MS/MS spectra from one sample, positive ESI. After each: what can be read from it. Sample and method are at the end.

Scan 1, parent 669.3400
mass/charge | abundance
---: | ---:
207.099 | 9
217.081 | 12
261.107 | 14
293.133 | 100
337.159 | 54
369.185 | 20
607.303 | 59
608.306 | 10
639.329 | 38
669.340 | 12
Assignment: Ion formula probably C24H46N12NaO9+. Observed at 290 s.
Possible structures for C24H46N12O9 [M+Na]+ (probability): COCN(COC)c1nc(NCOCNc2nc(N(COC)COC)nc(N(COC)COC)n2)nc(N(COC)COC)n1 18%; something else 82%
Peaks: m/z 669.340 C24H46N12NaO9+ precursor; m/z 639.329 C23H44N12NaO8+ (CH2O lost); m/z 607.303 C22H40N12NaO7+ (C2H6O2 lost); m/z 261.107 C9H14N6NaO2+; m/z 217.081 C7H10N6NaO+

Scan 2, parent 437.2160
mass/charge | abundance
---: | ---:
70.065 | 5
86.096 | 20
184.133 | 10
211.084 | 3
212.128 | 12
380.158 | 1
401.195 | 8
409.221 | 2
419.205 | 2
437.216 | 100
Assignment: Likely Tentoxin, CC(C)CC1NC(=O)C(C)N(C)C(=O)CNC(=O)C(=Cc2ccccc2)N(C)C1=O or a close isomer (C22H30N4O4, [M+Na]+). Observed at 274 s.
Possible structures for C22H30N4O4 [M+Na]+ (probability): Tentoxin, CC(C)CC1NC(=O)C(C)N(C)C(=O)CNC(=O)C(=Cc2ccccc2)N(C)C1=O 81%; something else 19%
Peaks: m/z 437.216 C22H30N4NaO4+ precursor; m/z 419.205 C22H28N4NaO3+ (H2O lost); m/z 409.221 C21H30N4NaO3+ (CO lost); m/z 380.158 C19H23N3NaO4+ (C3H7N lost); m/z 212.128 C11H18NO3+; m/z 211.084 C11H12N2NaO+; m/z 184.133 C10H18NO2+; m/z 86.096 C5H12N+; m/z 70.065 C4H8N+

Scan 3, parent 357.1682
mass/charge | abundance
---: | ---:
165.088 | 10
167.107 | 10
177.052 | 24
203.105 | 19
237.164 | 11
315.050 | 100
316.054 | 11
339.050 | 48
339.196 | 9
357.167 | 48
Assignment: Ion C19H26NaO5+, likely [M+Na]+ of C19H26O5; structure open. Much of the strong signal is not assigned to this ion. Observed at 288 s.

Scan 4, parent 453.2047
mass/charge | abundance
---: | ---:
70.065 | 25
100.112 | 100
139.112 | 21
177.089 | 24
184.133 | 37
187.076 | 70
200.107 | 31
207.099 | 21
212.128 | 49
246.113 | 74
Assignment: Fragments with one fitting formula: 139.112 C9H15O+, 100.112 C6H14N+, 70.065 C4H8N+. Commonly read as 70.065 (proline immonium), though other structures fit. Observed at 281 s.

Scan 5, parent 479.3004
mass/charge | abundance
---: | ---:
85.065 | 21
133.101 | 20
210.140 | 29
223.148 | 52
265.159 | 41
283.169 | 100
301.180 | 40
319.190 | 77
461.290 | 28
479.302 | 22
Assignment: Ion C27H43O7+, likely [M+H]+ of C27H42O7; structure open. Observed at 274 s.
Peaks: m/z 479.302 C27H43O7+ precursor; m/z 461.290 C27H41O6+ (H2O lost); m/z 319.190 C19H27O4+ (C8H16O3 lost); m/z 301.180 C19H25O3+ (C8H18O4 lost); m/z 223.148 C17H19+; m/z 210.140 C16H18+•; m/z 133.101 C10H13+; m/z 85.065 C5H9O+

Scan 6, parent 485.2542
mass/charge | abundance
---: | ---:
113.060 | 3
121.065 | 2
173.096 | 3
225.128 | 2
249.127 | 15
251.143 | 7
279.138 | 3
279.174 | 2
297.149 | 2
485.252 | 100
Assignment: Candidate ion formulas, none certain: C28H37O7+ (score 0.77, explains 96%); C29H33N4O3+ (score 0.18, explains 96%). Under C28H37O7+: main product ions: 297.149 C19H21O3+, 279.174 C20H23O+, 279.138 C19H19O2+, 251.143 C18H19O+, 249.127 C18H17O+, 225.128 C16H17O+, 173.096 C12H13O+, 121.065 C8H9O+, 113.060 C6H9O2+. Observed at 276 s.

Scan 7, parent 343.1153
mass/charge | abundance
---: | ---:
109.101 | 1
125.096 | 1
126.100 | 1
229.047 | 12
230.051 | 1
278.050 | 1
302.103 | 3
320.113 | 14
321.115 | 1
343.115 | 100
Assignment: Ion formula C17H20NaO6+; adduct and structure open. Observed at 292 s.

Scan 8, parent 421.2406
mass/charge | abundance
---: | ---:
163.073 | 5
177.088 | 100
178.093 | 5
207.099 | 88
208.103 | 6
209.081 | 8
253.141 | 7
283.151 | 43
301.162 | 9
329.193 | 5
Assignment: Likely COCOCN(COC)c1nc(N(COC)COC)nc(N(COC)COC)n1 (C16H32N6O7, [M+H]+). Class: Organonitrogen compounds. Observed at 282 s.
Possible structures for C16H32N6O7 [M+H]+ (probability): COCOCN(COC)c1nc(N(COC)COC)nc(N(COC)COC)n1 74%; something else 26%
Peaks: m/z 329.193 C13H25N6O4+ (C3H8O3 lost); m/z 301.162 C11H21N6O4+ (C5H12O3 lost); m/z 209.081 C11H13O4+; m/z 207.099 C8H11N6O+; m/z 177.088 C7H9N6+; m/z 163.073 C6H7N6+

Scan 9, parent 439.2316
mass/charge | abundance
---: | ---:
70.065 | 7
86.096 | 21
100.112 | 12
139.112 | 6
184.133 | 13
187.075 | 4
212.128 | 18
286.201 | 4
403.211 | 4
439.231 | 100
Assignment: Ion formula probably C22H32N4NaO4+. Observed at 278 s.
Peaks: m/z 439.231 C22H32N4NaO4+ precursor; m/z 286.201 C15H28NO4+ (C7H4N3Na lost); m/z 212.128 C11H18NO3+; m/z 187.075 C12H11O2+; m/z 184.133 C10H18NO2+; m/z 139.112 C9H15O+; m/z 100.112 C6H14N+; m/z 86.096 C5H12N+; m/z 70.065 C4H8N+

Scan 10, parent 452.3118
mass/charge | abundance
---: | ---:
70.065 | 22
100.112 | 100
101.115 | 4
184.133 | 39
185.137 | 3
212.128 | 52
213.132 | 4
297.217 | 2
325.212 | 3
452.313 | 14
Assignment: Ion C24H42N3O5+, likely [M+H]+ of C24H41N3O5; structure open. Observed at 287 s.
Peaks: m/z 452.313 C24H42N3O5+ precursor; m/z 212.128 C11H18NO3+; m/z 184.133 C10H18NO2+; m/z 100.112 C6H14N+; m/z 70.065 C4H8N+

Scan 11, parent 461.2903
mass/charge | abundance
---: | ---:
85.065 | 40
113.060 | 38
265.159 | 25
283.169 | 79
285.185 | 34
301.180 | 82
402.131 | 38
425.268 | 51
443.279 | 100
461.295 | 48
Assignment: Ion formula C27H41O6+; adduct and structure open. This scan alone may not settle the call. Observed at 293 s.
Peaks: m/z 443.279 C27H39O5+ (H2O lost); m/z 425.268 C27H37O4+ (2 H2O lost); m/z 301.180 C19H25O3+ (C8H16O3 lost); m/z 285.185 C19H25O2+ (C8H16O4 lost); m/z 283.169 C19H23O2+ (C8H18O4 lost); m/z 113.060 C6H9O2+; m/z 85.065 C5H9O+

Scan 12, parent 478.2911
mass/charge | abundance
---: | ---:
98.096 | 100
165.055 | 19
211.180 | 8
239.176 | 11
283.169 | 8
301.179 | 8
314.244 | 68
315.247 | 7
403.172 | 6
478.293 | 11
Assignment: Ion C25H40N3O6+, likely [M+H]+ of C25H39N3O6; structure open. Observed at 279 s.
Peaks: m/z 478.293 C25H40N3O6+ precursor; m/z 314.244 C16H32N3O3+ (C9H8O3 lost); m/z 301.179 C19H25O3+ (C6H15N3O3 lost); m/z 283.169 C19H23O2+ (C6H17N3O4 lost); m/z 239.176 C13H23N2O2+; m/z 211.180 C12H23N2O+; m/z 165.055 C9H9O3+; m/z 98.096 C6H12N+

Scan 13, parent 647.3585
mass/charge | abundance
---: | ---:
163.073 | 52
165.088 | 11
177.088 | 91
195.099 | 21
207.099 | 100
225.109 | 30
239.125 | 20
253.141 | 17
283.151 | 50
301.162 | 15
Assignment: Ion formula probably C24H47N12O9+. Observed at 290 s.
Possible structures for C24H46N12O9 [M+H]+ (probability): COCN(COC)c1nc(NCOCNc2nc(N(COC)COC)nc(N(COC)COC)n2)nc(N(COC)COC)n1 33%; something else 67%
Peaks: m/z 283.151 C11H19N6O3+; m/z 253.141 C10H17N6O2+; m/z 239.125 C9H15N6O2+; m/z 225.109 C8H13N6O2+; m/z 207.099 C8H11N6O+; m/z 195.099 C7H11N6O+; m/z 177.088 C7H9N6+; m/z 165.088 C6H9N6+; m/z 163.073 C6H7N6+

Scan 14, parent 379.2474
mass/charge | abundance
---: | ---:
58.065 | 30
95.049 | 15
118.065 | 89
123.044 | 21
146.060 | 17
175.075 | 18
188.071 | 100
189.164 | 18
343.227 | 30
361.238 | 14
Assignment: Ion C22H35O5+, likely [M+H]+ of C22H34O5; structure open. Much of the strong signal is not assigned to this ion. Observed at 288 s.

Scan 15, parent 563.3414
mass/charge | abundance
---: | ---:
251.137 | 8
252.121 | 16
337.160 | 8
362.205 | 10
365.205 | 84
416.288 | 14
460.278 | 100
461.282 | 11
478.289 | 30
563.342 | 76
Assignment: Ion C27H48N4NaO7+, likely [M+Na]+ of C27H48N4O7; structure open. Observed at 275 s.
Peaks: m/z 563.342 C27H48N4NaO7+ precursor; m/z 478.289 C23H41N3NaO6+ (C4H7NO lost); m/z 460.278 C23H39N3NaO5+ (C4H9NO2 lost); m/z 416.288 C22H39N3NaO3+ (C5H9NO4 lost); m/z 365.205 C17H30N2NaO5+ (C10H18N2O2 lost); m/z 362.205 C17H29N3NaO4+; m/z 252.121 C11H19NNaO4+; m/z 251.137 C11H20N2NaO3+

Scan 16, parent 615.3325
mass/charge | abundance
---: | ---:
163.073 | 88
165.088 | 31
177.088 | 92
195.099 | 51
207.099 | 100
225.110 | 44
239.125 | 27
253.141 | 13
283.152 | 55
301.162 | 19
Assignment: No confident match or formula. Observed at 292 s.

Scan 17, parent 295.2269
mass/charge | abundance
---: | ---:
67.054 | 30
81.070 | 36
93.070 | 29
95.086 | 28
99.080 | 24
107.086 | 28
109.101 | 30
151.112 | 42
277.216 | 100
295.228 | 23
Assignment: A weak lead: FA 18:3;O, C18H30O3, [M+H]+. Observed at 278 s.
Peaks: m/z 295.228 C18H31O3+ precursor; m/z 277.216 C18H29O2+ (H2O lost); m/z 151.112 C10H15O+ (C8H16O2 lost); m/z 109.101 C8H13+ (C10H18O3 lost); m/z 107.086 C8H11+ (C10H20O3 lost); m/z 99.080 C6H11O+ (C12H20O2 lost); m/z 95.086 C7H11+; m/z 93.070 C7H9+; m/z 81.070 C6H9+; m/z 67.054 C5H7+

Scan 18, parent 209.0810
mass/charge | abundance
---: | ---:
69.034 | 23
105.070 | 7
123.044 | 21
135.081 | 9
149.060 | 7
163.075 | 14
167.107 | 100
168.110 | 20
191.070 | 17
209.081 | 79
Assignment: Ion formula C11H13O4+; adduct and structure open. Observed at 288 s.

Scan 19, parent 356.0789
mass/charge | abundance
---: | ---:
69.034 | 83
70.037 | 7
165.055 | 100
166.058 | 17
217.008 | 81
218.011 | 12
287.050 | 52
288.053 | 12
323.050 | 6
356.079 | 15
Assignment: Reads as metal adduct ion. Observed at 294 s.

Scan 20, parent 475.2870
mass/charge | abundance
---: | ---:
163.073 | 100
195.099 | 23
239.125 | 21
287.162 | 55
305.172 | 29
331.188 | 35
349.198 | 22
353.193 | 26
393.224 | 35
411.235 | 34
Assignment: Unknown. Observed at 277 s.

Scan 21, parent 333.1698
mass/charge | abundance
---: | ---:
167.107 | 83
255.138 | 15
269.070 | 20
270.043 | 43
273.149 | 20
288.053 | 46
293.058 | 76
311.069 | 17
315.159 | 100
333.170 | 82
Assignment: Ion C19H25O5+, likely [M+H]+ of C19H24O5; structure open. Observed at 286 s.
Possible structures for C19H24O5 [M+H]+ (probability): COc1cc(O)cc2c1C(=O)OC(C)CCCC(=O)CCCC=C2 14%; Greensporone C, COc1cc(O)cc2c1C(=O)OC(C)CCCCCC=CC(=O)C2 6%; something else 80%
Peaks: m/z 333.170 C19H25O5+ precursor; m/z 315.159 C19H23O4+ (H2O lost); m/z 273.149 C17H21O3+ (C2H4O2 lost); m/z 255.138 C17H19O2+ (C2H6O3 lost); m/z 167.107 C10H15O2+ (C9H10O3 lost)

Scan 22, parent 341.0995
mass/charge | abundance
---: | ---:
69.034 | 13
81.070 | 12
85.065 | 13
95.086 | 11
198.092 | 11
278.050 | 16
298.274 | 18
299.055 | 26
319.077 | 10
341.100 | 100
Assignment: Fragments with one fitting formula: 95.086 C7H11+, 85.065 C5H9O+, 81.070 C6H9+, 69.034 C4H5O+. Observed at 273 s.

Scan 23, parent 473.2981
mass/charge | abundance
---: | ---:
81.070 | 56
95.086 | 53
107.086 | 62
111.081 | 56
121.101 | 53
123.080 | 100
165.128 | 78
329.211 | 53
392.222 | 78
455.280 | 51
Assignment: Fragments with one fitting formula: 165.128 C11H17O+, 123.080 C8H11O+, 121.101 C9H13+, 111.081 C7H11O+, 107.086 C8H11+, 95.086 C7H11+, 81.070 C6H9+. Observed at 286 s.

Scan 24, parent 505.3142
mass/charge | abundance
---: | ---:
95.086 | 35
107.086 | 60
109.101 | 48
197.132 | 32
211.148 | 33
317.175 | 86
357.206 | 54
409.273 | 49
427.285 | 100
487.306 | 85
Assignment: Ion formula probably C29H45O7+. This scan alone may not settle the call. Observed at 289 s.
Peaks: m/z 487.306 C29H43O6+ (H2O lost); m/z 427.285 C27H39O4+ (C2H6O3 lost); m/z 409.273 C27H37O3+ (C2H8O4 lost); m/z 357.206 C22H29O4+ (C7H16O3 lost); m/z 317.175 C19H25O4+ (C10H20O3 lost); m/z 211.148 C16H19+; m/z 197.132 C15H17+; m/z 109.101 C8H13+; m/z 107.086 C8H11+; m/z 95.086 C7H11+

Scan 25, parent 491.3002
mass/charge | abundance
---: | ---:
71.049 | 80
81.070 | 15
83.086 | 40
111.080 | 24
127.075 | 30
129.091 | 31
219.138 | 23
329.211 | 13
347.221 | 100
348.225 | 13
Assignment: Ion formula probably C28H43O7+. Observed at 285 s.
Peaks: m/z 347.221 C21H31O4+ (C7H12O3 lost); m/z 329.211 C21H29O3+ (C7H14O4 lost); m/z 219.138 C14H19O2+; m/z 129.091 C7H13O2+; m/z 127.075 C7H11O2+; m/z 111.080 C7H11O+; m/z 83.086 C6H11+; m/z 81.070 C6H9+; m/z 71.049 C4H7O+

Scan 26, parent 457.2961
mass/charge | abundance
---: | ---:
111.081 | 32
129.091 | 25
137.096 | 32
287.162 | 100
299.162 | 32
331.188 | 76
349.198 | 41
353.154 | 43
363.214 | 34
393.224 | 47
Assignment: Ion formula C28H41O5+; adduct and structure open. This scan alone may not settle the call. Observed at 275 s.

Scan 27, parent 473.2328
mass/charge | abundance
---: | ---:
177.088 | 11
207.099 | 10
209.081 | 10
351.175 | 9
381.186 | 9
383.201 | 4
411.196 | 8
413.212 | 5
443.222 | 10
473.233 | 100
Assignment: Ion formula probably C17H34N6NaO8+. Observed at 279 s.
Peaks: m/z 473.233 C17H34N6NaO8+ precursor; m/z 443.222 C16H32N6NaO7+ (CH2O lost); m/z 413.212 C15H30N6NaO6+ (C2H4O2 lost); m/z 411.196 C15H28N6NaO6+ (C2H6O2 lost); m/z 383.201 C14H28N6NaO5+ (C3H6O3 lost); m/z 381.186 C14H26N6NaO5+ (C3H8O3 lost); m/z 209.081 C11H13O4+

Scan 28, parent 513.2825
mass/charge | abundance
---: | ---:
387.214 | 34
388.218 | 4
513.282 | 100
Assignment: Ion formula probably C28H42NaO7+. Observed at 294 s.
Peaks: m/z 513.282 C28H42NaO7+ precursor; m/z 387.214 C21H32NaO5+ (C7H10O2 lost)

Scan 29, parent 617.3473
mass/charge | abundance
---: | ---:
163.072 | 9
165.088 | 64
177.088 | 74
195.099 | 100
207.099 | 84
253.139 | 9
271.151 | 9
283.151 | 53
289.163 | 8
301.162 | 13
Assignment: Ion formula probably C23H45N12O8+. Observed at 283 s.
Possible structures for C23H44N12O8 [M+H]+ (probability): COCN(COC)c1nc(NCNc2nc(N(COC)COC)nc(N(COC)COC)n2)nc(N(COC)COC)n1 21%; something else 79%
Peaks: m/z 301.162 C11H21N6O4+; m/z 283.151 C11H19N6O3+; m/z 271.151 C10H19N6O3+; m/z 253.139 C9H21N2O6+; m/z 207.099 C8H11N6O+; m/z 195.099 C7H11N6O+; m/z 177.088 C7H9N6+; m/z 165.088 C6H9N6+; m/z 163.072 C6H7N6+

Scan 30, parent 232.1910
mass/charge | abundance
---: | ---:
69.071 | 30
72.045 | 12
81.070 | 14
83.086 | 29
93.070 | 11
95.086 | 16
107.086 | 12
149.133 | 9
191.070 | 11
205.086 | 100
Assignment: Ion C12H26NO3+, likely [M+H]+ of C12H25NO3; structure open. Observed at 275 s.
Peaks: m/z 149.133 C11H17+ (CH9NO3 lost); m/z 107.086 C8H11+ (C4H15NO3 lost); m/z 95.086 C7H11+ (C5H15NO3 lost); m/z 93.070 C7H9+ (C5H17NO3 lost); m/z 83.086 C6H11+ (C6H15NO3 lost); m/z 81.070 C6H9+ (C6H17NO3 lost); m/z 72.045 C3H6NO+ (C9H20O2 lost); m/z 69.071 C5H9+ (C7H17NO3 lost)

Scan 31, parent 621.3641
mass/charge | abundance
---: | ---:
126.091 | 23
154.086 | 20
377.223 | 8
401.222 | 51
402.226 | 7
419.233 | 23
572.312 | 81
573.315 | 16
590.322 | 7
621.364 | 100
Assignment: Fragments with one fitting formula: 154.086 C8H12NO2+, 126.091 C7H12NO+. Candidate ion formulas, none certain: C35H49N4O6+ (score 0.11, explains 91%). Observed at 288 s.

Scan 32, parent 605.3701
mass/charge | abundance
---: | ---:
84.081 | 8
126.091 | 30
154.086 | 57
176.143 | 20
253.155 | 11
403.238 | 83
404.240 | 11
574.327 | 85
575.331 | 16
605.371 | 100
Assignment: Ion formula probably C34H53O9+. This scan alone may not settle the call. Much of the strong signal is not assigned to this ion. Observed at 284 s.

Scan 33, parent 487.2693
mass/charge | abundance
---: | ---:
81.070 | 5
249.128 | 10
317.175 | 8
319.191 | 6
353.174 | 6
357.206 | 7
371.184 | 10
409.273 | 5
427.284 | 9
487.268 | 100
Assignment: Ion formula probably C28H39O7+. Observed at 290 s.
Peaks: m/z 487.268 C28H39O7+ precursor; m/z 409.273 C27H37O3+ (CH2O4 lost); m/z 371.184 C22H27O5+ (C6H12O2 lost); m/z 357.206 C22H29O4+ (C6H10O3 lost); m/z 353.174 C22H25O4+ (C6H14O3 lost); m/z 319.191 C19H27O4+ (C9H12O3 lost); m/z 317.175 C19H25O4+ (C9H14O3 lost); m/z 249.128 C18H17O+; m/z 81.070 C6H9+

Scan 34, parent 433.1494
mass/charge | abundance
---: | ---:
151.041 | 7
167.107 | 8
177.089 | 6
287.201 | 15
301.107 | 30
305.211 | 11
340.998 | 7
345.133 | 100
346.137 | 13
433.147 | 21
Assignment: Ion formula probably C22H25O9+. Observed at 287 s.
Peaks: m/z 433.147 C22H25O9+ precursor; m/z 345.133 C19H21O6+ (C3H4O3 lost); m/z 301.107 C17H17O5+ (C5H8O4 lost); m/z 167.107 C10H15O2+

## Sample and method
Source: Alternaria
Mass spectrometer: Q Exactive
Time: 3 weeks
Method: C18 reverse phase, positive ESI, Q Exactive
Material: fungal culture extract
Extract: ethyl acetate
Project: Chemical and Genetic Fungal Diversity
